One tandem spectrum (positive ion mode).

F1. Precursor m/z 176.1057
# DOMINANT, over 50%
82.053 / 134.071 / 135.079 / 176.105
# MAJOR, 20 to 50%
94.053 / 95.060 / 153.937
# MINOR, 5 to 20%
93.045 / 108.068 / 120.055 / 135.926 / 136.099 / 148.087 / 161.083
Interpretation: Best ion formula, uncertain: C11H14NO+. The call may need more than this one scan. RT = 9.0 min

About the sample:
Organism: Homo sapiens
Mass spectrometer: Q Exactive
Dose: 10 mg feces
Material: feces
Method: C18 RP-UHPLC Q Exactive positive
Data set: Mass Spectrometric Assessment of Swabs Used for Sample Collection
